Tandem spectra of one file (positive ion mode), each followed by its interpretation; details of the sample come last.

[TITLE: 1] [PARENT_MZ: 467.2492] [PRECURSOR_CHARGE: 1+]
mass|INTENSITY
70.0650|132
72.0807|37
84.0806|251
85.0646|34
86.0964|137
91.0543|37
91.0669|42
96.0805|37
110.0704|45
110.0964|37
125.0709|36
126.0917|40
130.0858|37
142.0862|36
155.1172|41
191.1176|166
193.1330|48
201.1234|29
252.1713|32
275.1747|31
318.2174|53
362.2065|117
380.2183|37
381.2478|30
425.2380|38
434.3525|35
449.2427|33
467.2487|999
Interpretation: Ion formula probably C22H35N4O7+. Estimated probability 0.66. RT 3.6 min.
Ranked candidates for C22H34N4O7 [M+H]+: CC(=O)NC(CCCCN=c1ccn(CCCCC(NC(C)=O)C(=O)O)c(C)c1O)C(=O)O: 11%; not listed: 89%
Peak assignments: 467.2487 C22H35N4O7+ precursor; 425.2380 C20H33N4O6+ (loss of C2H2O); 381.2478 C19H33N4O4+ (loss of C3H2O3); 380.2183 C19H30N3O5+ (loss of C3H5NO2); 362.2065 C19H28N3O4+; 318.2174 C18H28N3O2+; 275.1747 C16H23N2O2+; 201.1234 C9H17N2O3+; 193.1330 C11H17N2O+; 191.1176 C11H15N2O+; 155.1172 C8H15N2O+; 142.0862 C7H12NO2+; 130.0858 C6H12NO2+; 126.0917 C7H12NO+; 125.0709 C6H9N2O+; 110.0964 C7H12N+; 110.0704 C5H8N3+; 96.0805 C6H10N+; 91.0543 C7H7+; 86.0964 C5H12N+; 85.0646 C5H9O+; 84.0806 C5H10N+; 72.0807 C4H10N+; 70.0650 C4H8N+

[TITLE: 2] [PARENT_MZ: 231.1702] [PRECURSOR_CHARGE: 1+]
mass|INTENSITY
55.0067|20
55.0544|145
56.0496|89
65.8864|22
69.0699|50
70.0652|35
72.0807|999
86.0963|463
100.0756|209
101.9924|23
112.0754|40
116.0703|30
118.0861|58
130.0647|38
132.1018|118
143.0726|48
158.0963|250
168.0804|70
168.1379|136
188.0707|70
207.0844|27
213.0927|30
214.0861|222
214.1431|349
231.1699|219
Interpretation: Likely formula C11H22N2O3 ([M+H]+, ion C11H23N2O3+). Likely class: Carboxylic acids and derivatives. Estimated probability 0.98. RT 3.6 min.
Ranked candidates for C11H22N2O3 [M+H]+: Valylleucine, CC(C)CC(NC(=O)C(N)C(C)C)C(=O)O: 20%; ValylIsoleucine, CCC(C)C(NC(=O)C(N)C(C)C)C(=O)O: 8%; 2-(5-aminopentanoylamino)-4-methylpentanoic acid, CC(C)CC(NC(=O)CCCCN)C(=O)O: 5%; not listed: 67%
Peak assignments: 231.1699 C11H23N2O3+ precursor; 214.1431 C11H20NO3+ (loss of NH3); 168.1379 C10H18NO+ (loss of CH5NO2); 132.1018 C6H14NO2+ (loss of C5H9NO); 118.0861 C5H12NO2+; 112.0754 C6H10NO+; 100.0756 C5H10NO+; 86.0963 C5H12N+; 72.0807 C4H10N+; 69.0699 C5H9+; 56.0496 C3H6N+; 55.0544 C4H7+

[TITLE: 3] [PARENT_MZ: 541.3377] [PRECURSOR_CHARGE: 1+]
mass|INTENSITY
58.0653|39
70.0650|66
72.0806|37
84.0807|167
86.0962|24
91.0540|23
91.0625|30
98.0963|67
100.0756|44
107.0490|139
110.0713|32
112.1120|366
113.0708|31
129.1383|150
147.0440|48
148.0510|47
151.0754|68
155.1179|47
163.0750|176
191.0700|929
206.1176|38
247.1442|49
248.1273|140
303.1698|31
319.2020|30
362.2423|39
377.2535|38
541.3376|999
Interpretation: Likely formula C30H44N4O5 ([M+H]+, ion C30H45N4O5+). Estimated probability 0.89. RT 3.7 min.
Peak assignments: 541.3376 C30H45N4O5+ precursor; 377.2535 C20H33N4O3+; 362.2423 C20H32N3O3+; 248.1273 C14H18NO3+; 247.1442 C14H19N2O2+; 206.1176 C12H16NO2+; 191.0700 C11H11O3+; 163.0750 C10H11O2+; 155.1179 C8H15N2O+; 151.0754 C9H11O2+; 148.0510 C7H6N3O+; 147.0440 C9H7O2+; 129.1383 C7H17N2+; 112.1120 C7H14N+; 107.0490 C7H7O+; 100.0756 C5H10NO+; 98.0963 C6H12N+; 84.0807 C5H10N+; 72.0806 C4H10N+; 70.0650 C4H8N+; 58.0653 C3H8N+

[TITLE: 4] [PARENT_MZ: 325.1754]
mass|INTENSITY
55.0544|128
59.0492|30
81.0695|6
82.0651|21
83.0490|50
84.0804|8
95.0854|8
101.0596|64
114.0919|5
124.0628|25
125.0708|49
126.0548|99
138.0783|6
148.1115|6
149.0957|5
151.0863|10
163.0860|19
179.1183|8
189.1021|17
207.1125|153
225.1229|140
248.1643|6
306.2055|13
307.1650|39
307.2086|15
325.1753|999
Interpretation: Losses from the precursor: H2O to 307.1650. Tentative formulas, best first: C16H25N2O5+ (score 0.94, explains 94%). The first would be C16H24N2O5 as [M+H]+. Under C16H25N2O5+: fragments: 307.1650 C16H23N2O4+, 248.1643 C15H22NO2+, 225.1229 C11H17N2O3+, 207.1125 C11H15N2O2+, 189.1021 C11H13N2O+, 179.1183 C10H15N2O+, 163.0860 C9H11N2O+, 151.0863 C8H11N2O+, 126.0548 C6H8NO2+, 125.0708 C6H9N2O+, 101.0596 C5H9O2+, 95.0854 C7H11+, 84.0804 C5H10N+, 83.0490 C5H7O+, 82.0651 C5H8N+, 59.0492 C3H7O+, 55.0544 C4H7+. RT 3.6 min.

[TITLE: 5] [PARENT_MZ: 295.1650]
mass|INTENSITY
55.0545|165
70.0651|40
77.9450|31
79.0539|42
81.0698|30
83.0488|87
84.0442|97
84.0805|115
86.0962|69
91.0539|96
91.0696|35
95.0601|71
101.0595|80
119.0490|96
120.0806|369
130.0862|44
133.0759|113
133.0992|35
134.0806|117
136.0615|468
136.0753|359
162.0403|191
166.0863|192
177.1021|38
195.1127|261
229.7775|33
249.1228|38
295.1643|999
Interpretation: Ion formula probably C15H23N2O4+. This scan alone may not settle the call. Estimated probability 0.85. RT 3.6 min.
Peak assignments: 295.1643 C15H23N2O4+ precursor; 249.1228 C13H17N2O3+ (loss of C2H6O); 195.1127 C10H15N2O2+; 177.1021 C10H13N2O+; 166.0863 C9H12NO2+; 136.0753 C8H10NO+; 134.0806 C5H12NO3+; 133.0759 C8H9N2+; 130.0862 C6H12NO2+; 120.0806 C8H10N+; 119.0490 C8H7O+; 101.0595 C5H9O2+; 95.0601 C5H7N2+; 91.0539 C7H7+; 86.0962 C5H12N+; 84.0805 C5H10N+; 84.0442 C4H6NO+; 83.0488 C5H7O+; 81.0698 C6H9+; 79.0539 C6H7+; 70.0651 C4H8N+; 55.0545 C4H7+

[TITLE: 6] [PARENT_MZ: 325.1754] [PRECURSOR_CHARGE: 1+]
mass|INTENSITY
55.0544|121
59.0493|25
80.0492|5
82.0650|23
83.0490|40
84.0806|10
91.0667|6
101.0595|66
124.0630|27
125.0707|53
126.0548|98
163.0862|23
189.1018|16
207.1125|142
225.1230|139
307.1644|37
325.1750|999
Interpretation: Ion formula probably C16H25N2O5+. Another ion of the same compound would help confirm this. Estimated probability 0.74. RT 3.7 min.
Peak assignments: 325.1750 C16H25N2O5+ precursor; 307.1644 C16H23N2O4+ (loss of H2O); 225.1230 C11H17N2O3+; 207.1125 C11H15N2O2+; 189.1018 C11H13N2O+; 163.0862 C9H11N2O+; 126.0548 C6H8NO2+; 125.0707 C6H9N2O+; 124.0630 C6H8N2O+•; 101.0595 C5H9O2+; 84.0806 C5H10N+; 83.0490 C5H7O+; 82.0650 C5H8N+; 59.0493 C3H7O+; 55.0544 C4H7+

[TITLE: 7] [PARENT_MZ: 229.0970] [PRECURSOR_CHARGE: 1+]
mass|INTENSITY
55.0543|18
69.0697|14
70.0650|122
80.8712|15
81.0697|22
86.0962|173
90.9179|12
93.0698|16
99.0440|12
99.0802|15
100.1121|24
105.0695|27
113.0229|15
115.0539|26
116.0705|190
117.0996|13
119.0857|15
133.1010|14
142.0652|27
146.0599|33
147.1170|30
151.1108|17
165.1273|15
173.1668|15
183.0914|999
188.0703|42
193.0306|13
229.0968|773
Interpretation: Likely formula C13H12N2O2 ([M+H]+, ion C13H13N2O2+). Estimated probability 0.88. RT 3.8 min.
Ranked candidates for C13H12N2O2 [M+H]+: CC1=NC(C(=O)O)Cc2c1[nH]c1ccccc21: 43%; 2-[1-(2-cyanoethyl)indol-3-yl]acetic acid, N#CCCn1cc(CC(=O)O)c2ccccc21: 3%; not listed: 54%
Peak assignments: 229.0968 C13H13N2O2+ precursor; 188.0703 C11H10NO2+ (loss of C2H3N); 183.0914 C12H11N2+ (loss of CH2O2); 70.0650 C4H8N+

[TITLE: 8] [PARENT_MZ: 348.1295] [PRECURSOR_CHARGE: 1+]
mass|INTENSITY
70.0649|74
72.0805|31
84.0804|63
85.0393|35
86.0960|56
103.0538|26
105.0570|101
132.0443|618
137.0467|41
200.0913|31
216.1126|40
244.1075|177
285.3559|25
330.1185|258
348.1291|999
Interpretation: Ion formula probably C15H18N5O5+. Another ion of the same compound would help confirm this. Estimated probability 0.88. RT 3.6 min.
Peak assignments: 348.1291 C15H18N5O5+ precursor; 330.1185 C15H16N5O4+ (loss of H2O); 244.1075 C13H14N3O2+; 216.1126 C12H14N3O+; 200.0913 C9H14NO4+; 132.0443 C8H6NO+; 105.0570 C7H7N+•; 103.0538 C8H7+; 86.0960 C5H12N+; 85.0393 C3H5N2O+; 84.0804 C5H10N+; 72.0805 C4H10N+; 70.0649 C4H8N+

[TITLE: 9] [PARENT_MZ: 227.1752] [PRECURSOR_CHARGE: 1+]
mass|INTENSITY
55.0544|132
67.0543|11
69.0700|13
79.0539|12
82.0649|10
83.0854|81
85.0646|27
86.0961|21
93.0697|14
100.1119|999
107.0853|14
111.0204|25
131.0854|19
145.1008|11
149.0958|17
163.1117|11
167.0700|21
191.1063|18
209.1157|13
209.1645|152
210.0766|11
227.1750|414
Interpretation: Ion formula probably C12H23N2O2+. Estimated probability 0.86. RT 3.6 min.
Peak assignments: 227.1750 C12H23N2O2+ precursor; 209.1645 C12H21N2O+ (loss of H2O); 100.1119 C6H14N+; 83.0854 C6H11+; 55.0544 C4H7+

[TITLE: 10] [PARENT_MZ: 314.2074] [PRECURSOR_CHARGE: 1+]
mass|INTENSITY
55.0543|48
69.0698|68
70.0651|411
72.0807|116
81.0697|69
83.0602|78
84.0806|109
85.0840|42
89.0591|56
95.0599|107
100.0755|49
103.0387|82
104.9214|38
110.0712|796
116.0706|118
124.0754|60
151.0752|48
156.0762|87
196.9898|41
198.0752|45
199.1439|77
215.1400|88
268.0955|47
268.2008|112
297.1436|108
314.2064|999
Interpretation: Ion formula probably C15H28N3O4+. Estimated probability 0.57. RT 3.6 min.
Peak assignments: 314.2064 C15H28N3O4+ precursor; 268.2008 C14H26N3O2+ (loss of CH2O2); 199.1439 C10H19N2O2+; 198.0752 C9H12NO4+; 156.0762 C6H10N3O2+; 151.0752 C9H11O2+; 124.0754 C7H10NO+; 116.0706 C5H10NO2+; 110.0712 C5H8N3+; 103.0387 C4H7O3+; 100.0755 C5H10NO+; 95.0599 C5H7N2+; 84.0806 C5H10N+; 83.0602 C4H7N2+; 81.0697 C6H9+; 72.0807 C4H10N+; 70.0651 C4H8N+; 69.0698 C5H9+; 55.0543 C4H7+

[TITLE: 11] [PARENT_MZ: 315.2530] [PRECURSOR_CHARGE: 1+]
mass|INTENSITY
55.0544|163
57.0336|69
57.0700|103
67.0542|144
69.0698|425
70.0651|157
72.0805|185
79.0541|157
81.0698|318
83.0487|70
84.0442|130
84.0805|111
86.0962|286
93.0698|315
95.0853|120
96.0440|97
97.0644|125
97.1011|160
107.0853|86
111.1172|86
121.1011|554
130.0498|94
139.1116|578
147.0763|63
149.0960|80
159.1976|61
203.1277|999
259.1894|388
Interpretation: Low-mass fragments fit 139.1116 C9H15O+, 111.1172 C8H15+, 107.0853 C8H11+, 97.1011 C7H13+, 97.0644 C6H9O+, 96.0440 C5H6NO+, 95.0853 C7H11+, 93.0698 C7H9+, 86.0962 C5H12N+, 84.0805 C5H10N+, 84.0442 C4H6NO+, 83.0487 C5H7O+, 81.0698 C6H9+, 79.0541 C6H7+, 72.0805 C4H10N+, 70.0651 C4H8N+, 69.0698 C5H9+, 67.0542 C5H7+, 57.0700 C4H9+, 57.0336 C3H5O+, 55.0544 C4H7+. RT 3.8 min.

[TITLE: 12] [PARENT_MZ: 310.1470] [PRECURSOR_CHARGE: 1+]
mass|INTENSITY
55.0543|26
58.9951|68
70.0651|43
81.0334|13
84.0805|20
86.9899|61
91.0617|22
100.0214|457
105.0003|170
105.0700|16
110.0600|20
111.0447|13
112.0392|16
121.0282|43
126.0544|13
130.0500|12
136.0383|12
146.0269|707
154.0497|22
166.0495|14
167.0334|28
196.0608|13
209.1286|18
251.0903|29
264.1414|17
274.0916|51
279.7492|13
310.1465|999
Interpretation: Tentative formulas, best first: C16H24NO3S+ (score 0.90, explains 82%). The first would be C16H23NO3S as [M+H]+. Under C16H24NO3S+: fragments: 146.0269 C5H8NO2S+, 121.0282 C7H5O2+, 105.0003 C3H5O2S+, 100.0214 C4H6NS+, 86.9899 C3H3OS+, 70.0651 C4H8N+, 58.9951 C2H3S+. RT 3.7 min.

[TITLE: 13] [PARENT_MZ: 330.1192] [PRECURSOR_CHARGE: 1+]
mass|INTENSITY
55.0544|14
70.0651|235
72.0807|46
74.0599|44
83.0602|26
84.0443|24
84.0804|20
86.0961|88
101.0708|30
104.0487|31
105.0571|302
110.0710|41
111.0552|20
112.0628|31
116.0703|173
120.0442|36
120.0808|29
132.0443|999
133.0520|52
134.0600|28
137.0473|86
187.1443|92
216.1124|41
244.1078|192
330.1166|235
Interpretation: Likely formula C15H15N5O4 ([M+H]+, ion C15H16N5O4+). Estimated probability 0.77. RT 3.6 min.
Peak assignments: 330.1166 C15H16N5O4+ precursor; 244.1078 C13H14N3O2+ (loss of C2H2N2O2); 216.1124 C12H14N3O+; 132.0443 C8H6NO+; 116.0703 C5H10NO2+; 110.0710 C5H8N3+; 105.0571 C7H7N+•; 74.0599 C3H8NO+; 72.0807 C4H10N+; 70.0651 C4H8N+

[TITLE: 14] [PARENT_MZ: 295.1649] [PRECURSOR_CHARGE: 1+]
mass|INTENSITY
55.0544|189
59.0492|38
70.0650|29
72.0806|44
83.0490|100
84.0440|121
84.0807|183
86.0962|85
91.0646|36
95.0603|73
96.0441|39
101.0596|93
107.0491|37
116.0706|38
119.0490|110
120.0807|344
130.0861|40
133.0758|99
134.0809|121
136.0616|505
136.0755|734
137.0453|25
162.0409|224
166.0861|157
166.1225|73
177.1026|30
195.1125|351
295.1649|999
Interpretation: Likely H-Tyr-Ile-OH, CCC(C)C(NC(=O)C(N)Cc1ccc(O)cc1)C(=O)O or a close isomer (C15H22N2O4, [M+H]+). Likely class: Carboxylic acids and derivatives. Estimated probability 0.79. RT 3.6 min.
Ranked candidates for C15H22N2O4 [M+H]+: H-Tyr-Leu-OH, CC(C)CC(NC(=O)C(N)Cc1ccc(O)cc1)C(=O)O: 11%; H-Tyr-Ile-OH, CCC(C)C(NC(=O)C(N)Cc1ccc(O)cc1)C(=O)O: 7%; not listed: 82%
Peak assignments: 295.1649 C15H23N2O4+ precursor; 195.1125 C10H15N2O2+; 177.1026 C10H13N2O+; 166.1225 C10H16NO+; 166.0861 C9H12NO2+; 136.0755 C8H10NO+; 134.0809 C5H12NO3+; 133.0758 C8H9N2+; 130.0861 C6H12NO2+; 120.0807 C8H10N+; 119.0490 C8H7O+; 116.0706 C5H10NO2+; 107.0491 C7H7O+; 101.0596 C5H9O2+; 96.0441 C5H6NO+; 95.0603 C5H7N2+; 86.0962 C5H12N+; 84.0807 C5H10N+; 84.0440 C4H6NO+; 83.0490 C5H7O+; 72.0806 C4H10N+; 70.0650 C4H8N+; 59.0492 C3H7O+; 55.0544 C4H7+

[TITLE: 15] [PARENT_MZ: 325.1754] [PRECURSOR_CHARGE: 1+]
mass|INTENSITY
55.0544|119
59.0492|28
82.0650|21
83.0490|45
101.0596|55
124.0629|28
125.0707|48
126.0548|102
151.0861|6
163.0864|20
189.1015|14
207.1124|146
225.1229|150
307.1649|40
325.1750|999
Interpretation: Losses from the precursor: H2O to 307.1649. Tentative formulas, best first: C16H25N2O5+ (score 0.96, explains 100%). The first would be C16H24N2O5 as [M+H]+. Under C16H25N2O5+: fragments: 307.1649 C16H23N2O4+, 225.1229 C11H17N2O3+, 207.1124 C11H15N2O2+, 189.1015 C11H13N2O+, 163.0864 C9H11N2O+, 126.0548 C6H8NO2+, 125.0707 C6H9N2O+, 101.0596 C5H9O2+, 83.0490 C5H7O+, 82.0650 C5H8N+, 59.0492 C3H7O+, 55.0544 C4H7+. RT 3.6 min.

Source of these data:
Species: Mus musculus
Acquired on: Q Exactive
Sample: material: feces; extract: 70% methanol
Title: BAAT knockout mouse metabolome
Keywords: Mouse, bile acid, BAAT
